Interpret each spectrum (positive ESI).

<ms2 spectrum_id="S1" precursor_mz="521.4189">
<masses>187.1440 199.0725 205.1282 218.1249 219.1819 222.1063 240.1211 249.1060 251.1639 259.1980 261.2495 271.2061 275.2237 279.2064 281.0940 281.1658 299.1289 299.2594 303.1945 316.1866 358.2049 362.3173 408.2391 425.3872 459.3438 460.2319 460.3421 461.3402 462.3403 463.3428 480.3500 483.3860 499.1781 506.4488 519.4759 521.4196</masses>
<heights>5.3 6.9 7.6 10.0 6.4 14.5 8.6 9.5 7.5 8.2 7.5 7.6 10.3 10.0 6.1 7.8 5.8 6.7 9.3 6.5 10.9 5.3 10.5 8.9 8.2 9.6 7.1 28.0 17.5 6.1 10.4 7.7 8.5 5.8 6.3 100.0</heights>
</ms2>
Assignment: Tentative composition C30H58NaO5+. This ion alone may not settle the call. RT = 547 s

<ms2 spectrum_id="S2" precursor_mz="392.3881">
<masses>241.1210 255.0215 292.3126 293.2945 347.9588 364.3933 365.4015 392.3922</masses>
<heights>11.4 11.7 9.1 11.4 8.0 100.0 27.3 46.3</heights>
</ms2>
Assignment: Neutral losses: CO to 364.3933. Ranked ion formulas (unconfirmed): C26H50NO+, score 0.31. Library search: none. RT = 669 s

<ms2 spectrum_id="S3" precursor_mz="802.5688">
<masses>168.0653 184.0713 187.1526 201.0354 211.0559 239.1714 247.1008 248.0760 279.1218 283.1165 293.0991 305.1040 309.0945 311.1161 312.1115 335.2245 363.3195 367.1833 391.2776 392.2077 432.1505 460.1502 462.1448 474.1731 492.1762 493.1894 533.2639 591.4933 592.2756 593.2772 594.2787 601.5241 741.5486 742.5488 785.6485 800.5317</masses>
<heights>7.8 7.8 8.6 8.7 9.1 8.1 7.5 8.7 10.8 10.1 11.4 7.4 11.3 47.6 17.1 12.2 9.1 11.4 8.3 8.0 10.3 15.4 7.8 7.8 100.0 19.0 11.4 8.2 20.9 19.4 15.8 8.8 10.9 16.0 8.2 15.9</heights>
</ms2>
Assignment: Neutral losses: C2H4O2 to 742.5488. No confident formula. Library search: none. RT = 601 s

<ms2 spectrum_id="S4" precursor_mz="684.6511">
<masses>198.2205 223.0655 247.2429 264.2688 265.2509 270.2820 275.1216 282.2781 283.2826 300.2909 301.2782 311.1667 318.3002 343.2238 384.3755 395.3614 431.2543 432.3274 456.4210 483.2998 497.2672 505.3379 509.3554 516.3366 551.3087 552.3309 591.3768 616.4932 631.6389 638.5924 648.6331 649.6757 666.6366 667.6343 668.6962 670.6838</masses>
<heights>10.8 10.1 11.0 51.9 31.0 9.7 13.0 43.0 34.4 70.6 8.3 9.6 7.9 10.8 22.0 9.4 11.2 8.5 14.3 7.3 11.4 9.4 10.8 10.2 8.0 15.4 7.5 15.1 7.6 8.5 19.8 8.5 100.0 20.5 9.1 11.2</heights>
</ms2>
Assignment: Likely the lipid Cer 42:0;O4 (C42H85NO5, [M+H]+). RT = 693 s

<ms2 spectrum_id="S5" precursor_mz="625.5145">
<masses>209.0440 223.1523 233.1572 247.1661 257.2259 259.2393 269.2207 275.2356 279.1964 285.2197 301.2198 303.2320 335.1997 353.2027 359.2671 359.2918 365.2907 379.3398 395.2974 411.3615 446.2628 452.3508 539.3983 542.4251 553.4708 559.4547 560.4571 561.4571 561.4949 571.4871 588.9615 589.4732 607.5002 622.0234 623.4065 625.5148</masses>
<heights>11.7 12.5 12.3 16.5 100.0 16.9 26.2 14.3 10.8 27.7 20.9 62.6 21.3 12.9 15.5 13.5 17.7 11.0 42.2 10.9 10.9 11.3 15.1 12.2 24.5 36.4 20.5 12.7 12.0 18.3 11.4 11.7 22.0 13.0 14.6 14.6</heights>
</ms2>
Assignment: Tentative composition C36H69N2O6+. A better scan would help confirm this. RT = 562 s

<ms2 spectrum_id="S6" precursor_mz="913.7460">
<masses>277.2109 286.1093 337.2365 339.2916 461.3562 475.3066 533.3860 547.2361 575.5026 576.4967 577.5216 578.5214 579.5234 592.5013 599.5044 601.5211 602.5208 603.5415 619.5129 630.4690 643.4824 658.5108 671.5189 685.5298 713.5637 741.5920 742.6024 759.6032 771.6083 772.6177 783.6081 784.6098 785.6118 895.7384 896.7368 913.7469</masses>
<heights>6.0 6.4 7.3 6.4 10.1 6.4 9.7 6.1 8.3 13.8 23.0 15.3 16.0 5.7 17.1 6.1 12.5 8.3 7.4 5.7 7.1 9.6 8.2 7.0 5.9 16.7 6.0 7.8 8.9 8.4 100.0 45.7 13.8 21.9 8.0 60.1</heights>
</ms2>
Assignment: Neutral losses: H2O to 895.7384. Tentative composition C55H102NaO8+. RT = 639 s

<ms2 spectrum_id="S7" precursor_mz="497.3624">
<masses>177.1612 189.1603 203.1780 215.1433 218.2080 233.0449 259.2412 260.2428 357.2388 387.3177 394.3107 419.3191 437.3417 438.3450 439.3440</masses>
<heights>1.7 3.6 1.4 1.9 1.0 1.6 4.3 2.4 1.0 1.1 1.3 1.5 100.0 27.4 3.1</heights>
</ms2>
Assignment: Neutral losses: C2H4O2 to 437.3417. Tentative composition C32H49O4+. The call may need more than this one scan. RT = 531 s

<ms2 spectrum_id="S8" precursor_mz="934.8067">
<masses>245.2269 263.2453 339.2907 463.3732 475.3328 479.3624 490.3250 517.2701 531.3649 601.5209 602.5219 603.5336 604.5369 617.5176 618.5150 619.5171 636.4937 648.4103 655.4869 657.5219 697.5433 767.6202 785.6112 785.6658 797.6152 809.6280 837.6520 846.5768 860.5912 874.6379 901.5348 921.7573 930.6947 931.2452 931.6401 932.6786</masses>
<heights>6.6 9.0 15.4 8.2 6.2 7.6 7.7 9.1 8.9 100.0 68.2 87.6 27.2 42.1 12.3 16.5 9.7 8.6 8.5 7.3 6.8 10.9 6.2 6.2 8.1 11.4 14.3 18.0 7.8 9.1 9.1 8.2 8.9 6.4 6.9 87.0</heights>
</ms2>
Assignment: Tentative composition C57H108NO8+. RT = 724 s

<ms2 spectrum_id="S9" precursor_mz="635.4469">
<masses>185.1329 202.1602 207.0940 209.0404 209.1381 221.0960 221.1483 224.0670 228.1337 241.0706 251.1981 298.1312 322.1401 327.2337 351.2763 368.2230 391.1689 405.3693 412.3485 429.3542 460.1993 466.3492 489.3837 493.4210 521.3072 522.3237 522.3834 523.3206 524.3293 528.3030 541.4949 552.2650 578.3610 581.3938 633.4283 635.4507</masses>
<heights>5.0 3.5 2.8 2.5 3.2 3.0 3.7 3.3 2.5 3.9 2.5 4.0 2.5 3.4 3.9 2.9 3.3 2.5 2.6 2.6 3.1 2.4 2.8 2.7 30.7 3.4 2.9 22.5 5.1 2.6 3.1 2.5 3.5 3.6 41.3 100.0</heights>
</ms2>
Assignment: Tentative composition C35H64NaO8+. This ion alone may not settle the call. RT = 609 s

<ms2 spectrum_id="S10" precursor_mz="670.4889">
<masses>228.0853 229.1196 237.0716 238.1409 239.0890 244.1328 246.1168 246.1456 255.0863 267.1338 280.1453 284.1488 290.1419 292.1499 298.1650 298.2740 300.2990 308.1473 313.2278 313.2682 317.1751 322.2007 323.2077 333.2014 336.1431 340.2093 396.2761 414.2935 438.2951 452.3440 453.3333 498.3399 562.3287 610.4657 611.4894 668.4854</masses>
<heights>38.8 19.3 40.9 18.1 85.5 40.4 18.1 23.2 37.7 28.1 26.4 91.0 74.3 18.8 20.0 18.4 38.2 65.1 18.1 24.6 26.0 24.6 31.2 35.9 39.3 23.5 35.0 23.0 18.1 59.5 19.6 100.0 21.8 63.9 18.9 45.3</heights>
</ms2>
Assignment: Neutral losses: C2H4O2 to 610.4657. Tentative composition C37H68NO9+. This ion alone may not settle the call. RT = 571 s

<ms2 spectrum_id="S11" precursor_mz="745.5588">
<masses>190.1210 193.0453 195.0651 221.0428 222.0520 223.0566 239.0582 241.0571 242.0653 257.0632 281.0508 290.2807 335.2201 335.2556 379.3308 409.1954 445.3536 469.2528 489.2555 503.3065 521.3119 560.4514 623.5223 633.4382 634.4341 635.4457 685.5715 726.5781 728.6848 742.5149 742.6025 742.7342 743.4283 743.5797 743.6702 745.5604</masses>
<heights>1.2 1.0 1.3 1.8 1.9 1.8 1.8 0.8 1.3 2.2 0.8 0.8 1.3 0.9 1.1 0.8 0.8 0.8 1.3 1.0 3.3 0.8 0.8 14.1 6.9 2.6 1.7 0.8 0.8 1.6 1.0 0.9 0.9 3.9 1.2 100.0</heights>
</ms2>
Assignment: Tentative composition C45H77O8+. RT = 722 s

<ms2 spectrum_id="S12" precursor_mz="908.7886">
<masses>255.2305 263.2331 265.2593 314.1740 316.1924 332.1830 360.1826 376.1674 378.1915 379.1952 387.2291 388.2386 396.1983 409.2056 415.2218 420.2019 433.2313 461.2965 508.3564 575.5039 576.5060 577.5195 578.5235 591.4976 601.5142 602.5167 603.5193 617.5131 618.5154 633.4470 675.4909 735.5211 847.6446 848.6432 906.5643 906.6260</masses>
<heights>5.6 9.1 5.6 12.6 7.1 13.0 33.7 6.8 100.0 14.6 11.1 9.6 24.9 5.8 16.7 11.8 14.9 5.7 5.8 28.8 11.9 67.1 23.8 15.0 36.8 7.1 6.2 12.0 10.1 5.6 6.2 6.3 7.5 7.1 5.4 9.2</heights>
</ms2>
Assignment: Tentative composition C55H106NO8+. A better scan would help confirm this. RT = 615 s

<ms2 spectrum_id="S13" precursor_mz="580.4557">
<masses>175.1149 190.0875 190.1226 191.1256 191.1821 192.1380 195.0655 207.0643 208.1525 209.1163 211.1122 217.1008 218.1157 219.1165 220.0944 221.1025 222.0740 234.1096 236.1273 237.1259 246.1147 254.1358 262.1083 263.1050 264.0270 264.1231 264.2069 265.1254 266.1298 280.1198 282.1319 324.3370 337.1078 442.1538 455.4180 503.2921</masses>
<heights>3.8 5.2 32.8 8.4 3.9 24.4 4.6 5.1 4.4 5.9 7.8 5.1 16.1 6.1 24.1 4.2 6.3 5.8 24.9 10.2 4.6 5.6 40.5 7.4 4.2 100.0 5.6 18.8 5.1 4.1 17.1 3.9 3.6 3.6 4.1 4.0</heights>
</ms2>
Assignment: Tentative composition C34H62NO6+. This ion alone may not settle the call. RT = 585 s

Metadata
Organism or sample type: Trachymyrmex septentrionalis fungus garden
Instrument: maXis
Study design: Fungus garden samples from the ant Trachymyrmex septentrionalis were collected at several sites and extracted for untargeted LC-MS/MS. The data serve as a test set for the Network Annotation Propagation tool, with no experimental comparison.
Material: fungus garden
Extract: dichloromethane/methanol
Method: C18 reversed phase, ESI, maXis Q-TOF
Title: NSF T septentrionalis Fungus Gardens Extracts 01
